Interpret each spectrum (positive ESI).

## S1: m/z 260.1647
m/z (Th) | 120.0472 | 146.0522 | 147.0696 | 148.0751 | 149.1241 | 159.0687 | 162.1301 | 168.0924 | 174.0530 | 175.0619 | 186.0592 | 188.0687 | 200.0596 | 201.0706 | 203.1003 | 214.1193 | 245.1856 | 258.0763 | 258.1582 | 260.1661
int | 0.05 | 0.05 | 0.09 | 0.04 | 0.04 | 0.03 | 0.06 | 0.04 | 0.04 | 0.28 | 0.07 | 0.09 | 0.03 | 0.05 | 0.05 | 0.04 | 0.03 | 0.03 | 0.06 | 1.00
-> Tentatively 2-heptyl-3-hydroxy-4(1H)-Quinolone, CCCCCCCc1nc2ccccc2c(O)c1O (C16H21NO2, [M+H]+). tR 8.0 min.
Chance of each structure for C16H21NO2 [M+H]+: 2-heptyl-3-hydroxy-4(1H)-Quinolone, CCCCCCCc1nc2ccccc2c(O)c1O 0.61; other 0.39

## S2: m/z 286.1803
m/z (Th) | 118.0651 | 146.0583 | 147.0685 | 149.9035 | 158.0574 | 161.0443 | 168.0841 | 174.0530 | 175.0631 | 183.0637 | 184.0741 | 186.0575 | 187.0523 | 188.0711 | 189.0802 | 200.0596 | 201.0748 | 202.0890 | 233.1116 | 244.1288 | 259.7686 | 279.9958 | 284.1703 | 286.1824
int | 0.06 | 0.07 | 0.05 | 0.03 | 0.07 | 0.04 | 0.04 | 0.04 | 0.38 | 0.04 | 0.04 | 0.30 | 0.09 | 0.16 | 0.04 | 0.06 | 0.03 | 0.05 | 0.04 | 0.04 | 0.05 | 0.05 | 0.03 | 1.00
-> Likely formula C18H23NO2 ([M+H]+, ion C18H24NO2+). tR 8.0 min.

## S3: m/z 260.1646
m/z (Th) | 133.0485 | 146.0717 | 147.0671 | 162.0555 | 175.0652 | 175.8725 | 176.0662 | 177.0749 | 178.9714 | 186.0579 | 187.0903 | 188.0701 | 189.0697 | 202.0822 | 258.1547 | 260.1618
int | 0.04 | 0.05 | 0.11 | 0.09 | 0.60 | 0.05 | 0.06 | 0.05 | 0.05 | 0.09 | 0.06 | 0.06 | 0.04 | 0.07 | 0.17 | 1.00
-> Tentative composition C16H22NO2+. A better scan would help confirm this. tR 8.2 min.

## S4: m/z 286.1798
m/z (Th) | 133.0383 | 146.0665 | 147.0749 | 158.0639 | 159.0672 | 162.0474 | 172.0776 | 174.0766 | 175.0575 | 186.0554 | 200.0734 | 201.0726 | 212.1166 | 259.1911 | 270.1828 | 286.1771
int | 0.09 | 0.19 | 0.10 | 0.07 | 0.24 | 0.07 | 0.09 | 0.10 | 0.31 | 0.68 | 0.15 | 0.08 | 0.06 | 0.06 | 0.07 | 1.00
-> Tentative composition C18H24NO2+. tR 8.2 min.

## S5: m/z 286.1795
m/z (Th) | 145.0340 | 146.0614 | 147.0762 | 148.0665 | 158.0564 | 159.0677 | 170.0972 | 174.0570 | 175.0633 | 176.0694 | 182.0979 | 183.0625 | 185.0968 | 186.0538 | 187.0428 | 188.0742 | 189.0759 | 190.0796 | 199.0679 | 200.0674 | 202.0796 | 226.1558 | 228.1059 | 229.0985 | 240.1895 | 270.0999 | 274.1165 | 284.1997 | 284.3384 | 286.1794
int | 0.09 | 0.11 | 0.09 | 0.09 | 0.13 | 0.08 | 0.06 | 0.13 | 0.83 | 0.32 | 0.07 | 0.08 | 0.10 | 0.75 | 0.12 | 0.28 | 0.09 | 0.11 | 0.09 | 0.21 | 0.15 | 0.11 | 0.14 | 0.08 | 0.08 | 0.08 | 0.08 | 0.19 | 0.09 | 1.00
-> Precursor loses C2H4O2 to 226.1558. Tentative composition C18H24NO2+. tR 8.2 min.
Chance of each structure for C18H23NO2 [M+H]+: 1-hydroxy-2-(non-1-en-1-yl)quinolin-4-one, CCCCCCCC=Cc1cc(=O)c2ccccc2n1O 0.09; 1-hydroxy-2-[(E)-non-2-enyl]quinolin-4-one, CCCCCCC=CCc1cc(=O)c2ccccc2n1O 0.03; other 0.88

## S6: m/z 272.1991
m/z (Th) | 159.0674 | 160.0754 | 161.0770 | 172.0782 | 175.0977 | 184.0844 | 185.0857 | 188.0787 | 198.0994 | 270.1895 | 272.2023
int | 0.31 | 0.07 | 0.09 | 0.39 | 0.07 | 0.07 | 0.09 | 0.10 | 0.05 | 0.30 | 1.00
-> Tentative composition C18H26NO+. A better scan would help confirm this. tR 8.3 min.

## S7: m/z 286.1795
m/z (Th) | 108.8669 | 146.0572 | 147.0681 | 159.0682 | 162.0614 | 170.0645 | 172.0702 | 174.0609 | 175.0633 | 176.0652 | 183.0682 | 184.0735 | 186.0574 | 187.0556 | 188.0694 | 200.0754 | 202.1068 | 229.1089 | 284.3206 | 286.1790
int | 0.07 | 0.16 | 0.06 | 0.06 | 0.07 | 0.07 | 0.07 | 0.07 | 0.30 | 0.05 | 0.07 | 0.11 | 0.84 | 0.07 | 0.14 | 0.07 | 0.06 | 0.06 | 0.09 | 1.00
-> Probably not a sample metabolite as such: calcium adduct ion, CaC15H29NNa+. tR 8.4 min.

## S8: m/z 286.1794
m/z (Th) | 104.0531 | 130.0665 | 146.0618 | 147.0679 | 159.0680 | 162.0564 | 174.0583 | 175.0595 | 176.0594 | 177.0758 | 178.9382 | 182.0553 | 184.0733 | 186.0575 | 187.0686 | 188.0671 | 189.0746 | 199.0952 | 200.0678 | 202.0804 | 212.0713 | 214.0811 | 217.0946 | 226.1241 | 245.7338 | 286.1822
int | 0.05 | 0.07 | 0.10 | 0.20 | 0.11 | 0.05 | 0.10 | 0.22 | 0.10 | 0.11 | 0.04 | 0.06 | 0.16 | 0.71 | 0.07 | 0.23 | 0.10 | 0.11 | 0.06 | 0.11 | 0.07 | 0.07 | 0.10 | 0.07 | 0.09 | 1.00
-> Likely formula C18H23NO2 ([M+H]+, ion C18H24NO2+). Some main peaks are unassigned, so the spectrum may be mixed. tR 8.4 min.

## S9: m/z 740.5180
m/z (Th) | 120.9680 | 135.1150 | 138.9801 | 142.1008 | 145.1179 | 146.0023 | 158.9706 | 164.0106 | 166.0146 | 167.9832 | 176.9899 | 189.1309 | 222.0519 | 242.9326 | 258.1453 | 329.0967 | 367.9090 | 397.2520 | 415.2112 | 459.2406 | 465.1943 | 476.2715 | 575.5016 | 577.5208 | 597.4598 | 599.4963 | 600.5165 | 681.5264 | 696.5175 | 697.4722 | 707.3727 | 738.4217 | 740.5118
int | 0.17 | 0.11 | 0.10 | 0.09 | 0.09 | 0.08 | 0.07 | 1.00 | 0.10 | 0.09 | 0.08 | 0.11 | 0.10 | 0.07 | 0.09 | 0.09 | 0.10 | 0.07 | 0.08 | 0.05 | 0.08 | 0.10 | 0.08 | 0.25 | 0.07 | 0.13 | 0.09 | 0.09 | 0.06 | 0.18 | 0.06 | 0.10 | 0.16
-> Precursor loses C2H8NO4P to 599.4963. Likely the lipid PE 34:1 (C39H76NO8P, [M+Na]+). tR 8.5 min.

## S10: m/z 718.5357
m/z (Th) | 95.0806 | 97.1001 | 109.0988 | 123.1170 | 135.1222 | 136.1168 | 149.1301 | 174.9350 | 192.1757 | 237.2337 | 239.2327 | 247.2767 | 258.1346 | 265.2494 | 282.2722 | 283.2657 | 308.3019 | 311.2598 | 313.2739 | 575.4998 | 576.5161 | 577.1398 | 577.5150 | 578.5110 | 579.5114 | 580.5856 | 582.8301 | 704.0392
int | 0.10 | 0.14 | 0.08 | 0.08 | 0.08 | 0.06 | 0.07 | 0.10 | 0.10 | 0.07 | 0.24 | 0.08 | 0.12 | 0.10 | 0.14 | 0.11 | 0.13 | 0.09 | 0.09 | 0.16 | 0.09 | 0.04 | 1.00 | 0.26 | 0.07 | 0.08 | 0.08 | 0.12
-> Precursor loses C2H8NO4P to 577.5150. Likely the lipid PE 34:1 (C39H76NO8P, [M+H]+). tR 8.5 min.

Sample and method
Source: Pseudomonas aeruginosa
MS platform: microTOF LC
This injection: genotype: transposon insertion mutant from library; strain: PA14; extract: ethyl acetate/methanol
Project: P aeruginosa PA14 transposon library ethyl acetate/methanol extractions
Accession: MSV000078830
